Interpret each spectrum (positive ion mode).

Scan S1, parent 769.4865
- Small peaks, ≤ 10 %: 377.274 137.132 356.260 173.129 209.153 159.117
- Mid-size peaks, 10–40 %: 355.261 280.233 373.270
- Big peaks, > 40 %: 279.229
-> Fragments with one fitting formula: 159.117 C12H15+, 137.132 C10H17+. Retention 5.2 min.

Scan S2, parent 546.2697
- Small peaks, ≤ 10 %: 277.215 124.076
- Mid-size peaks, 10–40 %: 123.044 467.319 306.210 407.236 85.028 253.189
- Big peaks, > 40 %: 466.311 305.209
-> Ion formula C26H44NO9S+; adduct and structure open. Retention 5.2 min.

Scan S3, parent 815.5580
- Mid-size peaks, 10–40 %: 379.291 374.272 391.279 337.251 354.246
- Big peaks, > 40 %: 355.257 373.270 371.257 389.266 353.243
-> Tentative composition C48H77O10+. What was isolated is the M+2 isotope of that ion. Retention 5.3 min.

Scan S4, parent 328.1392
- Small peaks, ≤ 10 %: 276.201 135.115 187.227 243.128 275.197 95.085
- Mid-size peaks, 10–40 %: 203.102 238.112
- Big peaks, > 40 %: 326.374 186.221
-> Fragments with one fitting formula: 95.085 C7H11+. Retention 5.4 min.

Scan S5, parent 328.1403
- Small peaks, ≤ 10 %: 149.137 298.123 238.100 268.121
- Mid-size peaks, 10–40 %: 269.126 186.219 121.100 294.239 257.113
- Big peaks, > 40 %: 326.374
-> Unassigned. Retention 5.5 min.

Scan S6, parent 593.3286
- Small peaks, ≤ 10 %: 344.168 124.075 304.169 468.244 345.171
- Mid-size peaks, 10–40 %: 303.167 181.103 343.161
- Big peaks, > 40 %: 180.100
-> Tentative composition C33H45N4O6+. A better scan would help confirm this. Retention 5.5 min.
Candidates for C33H44N4O6 [M+H]+, with the chance of each: Urobilinogen, CCC1=C(C)C(Cc2[nH]c(Cc3[nH]c(CC4NC(=O)C(C)=C4CC)c(C)c3CCC(=O)O)c(CCC(=O)O)c2C)NC1=O (0.25); not listed (0.75)
Peaks: m/z 124.075 C7H10NO+; m/z 303.167 C12H23N4O5+; m/z 343.161 C14H23N4O6+

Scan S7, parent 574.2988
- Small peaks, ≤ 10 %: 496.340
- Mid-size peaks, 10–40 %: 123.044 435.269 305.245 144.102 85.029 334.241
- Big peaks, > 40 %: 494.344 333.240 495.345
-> Ion C28H48NO9S+, likely [M+H]+ of C28H47NO9S; structure open. Retention 5.7 min.
Candidates for C28H47NO9S [M+H]+, with the chance of each: C[N+](C)(C)CC(CC(=O)[O-])OC(=O)CCCCCCCCCCCCCCc1cc(O)cc(OS(=O)(=O)O)c1 (in silico) (0.21); not listed (0.79)
Peaks: m/z 85.029 C4H5O2+; m/z 123.044 C7H7O2+; m/z 144.102 C7H14NO2+; m/z 333.240 C21H33O3+; m/z 494.344 C28H48NO6+ (loss of SO3)

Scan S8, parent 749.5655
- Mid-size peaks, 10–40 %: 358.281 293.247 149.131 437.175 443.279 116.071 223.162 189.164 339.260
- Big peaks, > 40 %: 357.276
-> Fragments with one fitting formula: 149.131 C11H17+, 116.071 C5H10NO2+. Retention 5.8 min.

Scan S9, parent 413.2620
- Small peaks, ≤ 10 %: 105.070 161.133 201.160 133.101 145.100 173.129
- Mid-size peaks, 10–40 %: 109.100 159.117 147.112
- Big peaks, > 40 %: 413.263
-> Fragments with one fitting formula: 161.133 C12H17+, 159.117 C12H15+, 147.112 C6H15N2O2+, 133.101 C10H13+, 109.100 C8H13+, 105.070 C8H9+. Retention 5.9 min.

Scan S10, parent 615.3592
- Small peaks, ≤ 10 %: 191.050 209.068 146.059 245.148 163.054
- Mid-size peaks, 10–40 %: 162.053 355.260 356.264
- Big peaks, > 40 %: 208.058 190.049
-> Tentative composition C34H51N2O8+. Retention 6.0 min.
Peaks: m/z 146.059 C9H8NO+; m/z 190.049 C10H8NO3+; m/z 355.260 C19H35N2O4+

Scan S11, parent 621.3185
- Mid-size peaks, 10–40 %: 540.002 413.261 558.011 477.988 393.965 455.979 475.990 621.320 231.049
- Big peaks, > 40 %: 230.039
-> Tentative composition C31H50NaO11+. Retention 6.1 min.

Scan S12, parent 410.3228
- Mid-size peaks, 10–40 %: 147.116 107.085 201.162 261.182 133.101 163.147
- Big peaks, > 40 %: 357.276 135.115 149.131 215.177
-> Tentative composition C24H44NO4+. A better scan would help confirm this. Retention 6.2 min.

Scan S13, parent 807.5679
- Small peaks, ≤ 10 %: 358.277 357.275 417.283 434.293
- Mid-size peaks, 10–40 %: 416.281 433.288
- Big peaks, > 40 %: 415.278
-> Tentative composition C48H80NaO8+. A better scan would help confirm this. Retention 6.2 min.

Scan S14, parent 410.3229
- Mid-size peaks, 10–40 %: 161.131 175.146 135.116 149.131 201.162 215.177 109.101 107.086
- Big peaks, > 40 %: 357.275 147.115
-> Tentative composition C24H44NO4+. A better scan would help confirm this. Some main peaks are unassigned, so the spectrum may be mixed. Retention 6.2 min.

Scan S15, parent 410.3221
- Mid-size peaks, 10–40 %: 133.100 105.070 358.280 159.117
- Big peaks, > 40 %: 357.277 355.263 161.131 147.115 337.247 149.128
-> Fragments with one fitting formula: 159.117 C12H15+, 149.128 C6H17N2O2+, 105.070 C8H9+. Retention 6.3 min.

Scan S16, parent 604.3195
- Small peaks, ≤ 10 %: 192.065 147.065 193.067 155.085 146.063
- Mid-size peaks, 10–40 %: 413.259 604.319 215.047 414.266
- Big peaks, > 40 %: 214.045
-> Tentative composition C34H47NNaO7+. Retention 6.3 min.
Candidates for C34H47NO7 [M+Na]+, with the chance of each: CC(CCC(=O)O)C1CCC2C3C(O)CC4CC(OC(=O)CC5C(=O)Nc6ccccc65)CCC4(C)C3CC(O)C12C (in silico) (0.23); not listed (0.77)
Peaks: m/z 147.065 C6H11O4+; m/z 192.065 C10H10NO3+; m/z 604.319 C34H47NNaO7+ precursor

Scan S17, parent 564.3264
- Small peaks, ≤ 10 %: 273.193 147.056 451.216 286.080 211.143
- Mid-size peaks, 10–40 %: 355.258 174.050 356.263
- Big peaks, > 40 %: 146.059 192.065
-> Not annotated. Retention 6.4 min.

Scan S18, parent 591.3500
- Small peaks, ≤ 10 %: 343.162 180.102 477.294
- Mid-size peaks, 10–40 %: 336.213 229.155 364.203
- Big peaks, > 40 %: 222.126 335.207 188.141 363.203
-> Tentative composition C34H47N4O5+. Retention 6.4 min.
Peaks: m/z 180.102 C10H14NO2+; m/z 222.126 C13H18O3+•; m/z 229.155 C11H21N2O3+; m/z 335.207 C17H27N4O3+; m/z 363.203 C18H27N4O4+

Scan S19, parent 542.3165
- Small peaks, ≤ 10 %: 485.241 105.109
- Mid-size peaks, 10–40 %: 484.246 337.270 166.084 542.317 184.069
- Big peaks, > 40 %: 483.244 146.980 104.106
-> Ion formula C26H50NNaO7P+; adduct and structure open. Retention 6.4 min.

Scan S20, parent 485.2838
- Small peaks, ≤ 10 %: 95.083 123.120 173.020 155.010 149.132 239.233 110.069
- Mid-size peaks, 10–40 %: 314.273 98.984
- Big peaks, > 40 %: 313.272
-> Probably LPG 16:0, C22H45O9P, as [M+H]+. Retention 6.6 min.
Peaks: m/z 98.984 H4O4P+; m/z 149.132 C11H17+; m/z 155.010 C3H8O5P+; m/z 173.020 C3H10O6P+; m/z 313.272 C19H37O3+

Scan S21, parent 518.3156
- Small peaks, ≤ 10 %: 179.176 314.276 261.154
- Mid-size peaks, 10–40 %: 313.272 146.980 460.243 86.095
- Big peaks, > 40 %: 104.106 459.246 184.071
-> Fragments with one fitting formula: 104.106 C5H14NO+. Possible markers: 104.106 (choline). Retention 6.7 min.

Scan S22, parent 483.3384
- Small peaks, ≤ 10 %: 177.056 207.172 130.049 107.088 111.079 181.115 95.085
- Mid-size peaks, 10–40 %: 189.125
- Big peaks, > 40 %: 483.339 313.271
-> Fragments with one fitting formula: 130.049 C5H8NO3+, 95.085 C7H11+. Retention 6.7 min.

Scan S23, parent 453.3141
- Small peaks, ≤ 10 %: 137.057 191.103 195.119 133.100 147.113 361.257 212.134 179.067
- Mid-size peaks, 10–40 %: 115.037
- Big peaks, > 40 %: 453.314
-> Fragments with one fitting formula: 147.113 C6H15N2O2+. Retention 6.9 min.

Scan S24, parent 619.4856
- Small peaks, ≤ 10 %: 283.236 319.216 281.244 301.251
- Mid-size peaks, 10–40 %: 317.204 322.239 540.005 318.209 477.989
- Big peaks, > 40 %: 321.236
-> Tentative composition C36H68NaO6+. The call may need more than this one scan. Some main peaks are unassigned, so the spectrum may be mixed. Retention 6.9 min.

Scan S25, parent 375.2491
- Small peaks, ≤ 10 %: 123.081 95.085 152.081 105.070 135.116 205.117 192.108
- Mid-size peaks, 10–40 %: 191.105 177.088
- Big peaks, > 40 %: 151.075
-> Tentatively CC(=CCCC1(C)CCc2cc(O)c(C)c(C)c2O1)CCCC(C)C(=O)O or a related isomer (C23H34O4, [M+H]+). Retention 7.0 min.
Candidates for C23H34O4 [M+H]+, with the chance of each: CC(=CCCC1(C)CCc2cc(O)c(C)c(C)c2O1)CCCC(C)C(=O)O (0.49); not listed (0.51)
Peaks: m/z 95.085 C7H11+; m/z 105.070 C8H9+; m/z 123.081 C8H11O+; m/z 135.116 C10H15+; m/z 151.075 C9H11O2+

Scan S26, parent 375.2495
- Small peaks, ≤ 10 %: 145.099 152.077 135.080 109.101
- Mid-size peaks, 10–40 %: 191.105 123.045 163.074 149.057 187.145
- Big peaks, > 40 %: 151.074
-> Fragments with one fitting formula: 109.101 C8H13+. Retention 7.0 min.

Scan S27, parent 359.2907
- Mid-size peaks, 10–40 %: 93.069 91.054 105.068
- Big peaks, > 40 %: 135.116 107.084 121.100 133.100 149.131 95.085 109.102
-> Ion formula C24H39O2+; adduct and structure open. Retention 7.1 min.

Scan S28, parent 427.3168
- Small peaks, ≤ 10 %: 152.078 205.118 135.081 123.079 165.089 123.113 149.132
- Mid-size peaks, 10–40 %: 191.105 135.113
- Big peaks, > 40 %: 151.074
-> Tentative composition C28H43O3+. A better scan would help confirm this. Some main peaks are unassigned, so the spectrum may be mixed. Retention 7.3 min.

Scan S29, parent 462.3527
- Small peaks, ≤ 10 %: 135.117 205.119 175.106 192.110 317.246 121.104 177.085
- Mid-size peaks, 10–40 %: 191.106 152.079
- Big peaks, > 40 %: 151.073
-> Fragments with one fitting formula: 135.117 C10H15+. Retention 7.3 min.

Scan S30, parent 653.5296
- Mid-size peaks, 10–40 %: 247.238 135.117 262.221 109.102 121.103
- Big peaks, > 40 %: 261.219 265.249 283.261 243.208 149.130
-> Fragments with one fitting formula: 135.117 C10H15+. Retention 7.4 min.

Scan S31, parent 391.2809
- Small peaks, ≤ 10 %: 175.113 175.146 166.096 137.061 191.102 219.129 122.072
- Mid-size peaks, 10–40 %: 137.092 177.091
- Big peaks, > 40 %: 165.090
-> Tentative composition C24H39O4+. A better scan would help confirm this. Retention 7.5 min.

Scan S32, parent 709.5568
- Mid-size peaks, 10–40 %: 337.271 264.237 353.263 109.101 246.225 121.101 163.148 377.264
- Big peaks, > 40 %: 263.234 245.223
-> Fragments with one fitting formula: 163.148 C12H19+, 121.101 C9H13+, 109.101 C8H13+. Retention 7.8 min.

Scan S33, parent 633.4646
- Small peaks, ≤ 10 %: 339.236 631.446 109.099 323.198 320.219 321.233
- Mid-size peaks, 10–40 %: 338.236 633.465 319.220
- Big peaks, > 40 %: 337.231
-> Tentative composition C36H66NaO7+. A better scan would help confirm this. Some main peaks are unassigned, so the spectrum may be mixed. Retention 8.0 min.

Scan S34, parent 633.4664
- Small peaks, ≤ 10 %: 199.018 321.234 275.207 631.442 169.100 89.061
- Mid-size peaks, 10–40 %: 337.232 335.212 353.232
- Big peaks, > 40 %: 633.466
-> Tentative composition C36H66NaO7+. A better scan would help confirm this. Retention 8.1 min.

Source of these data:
Organism or sample type: Mus musculus
Acquired on: maXis
Preparation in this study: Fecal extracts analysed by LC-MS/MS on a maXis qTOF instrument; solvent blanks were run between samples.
Method: maXis qTOF, LC-MS/MS
Time: before antibiotics
Treatment: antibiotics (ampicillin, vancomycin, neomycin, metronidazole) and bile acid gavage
Material: feces
Data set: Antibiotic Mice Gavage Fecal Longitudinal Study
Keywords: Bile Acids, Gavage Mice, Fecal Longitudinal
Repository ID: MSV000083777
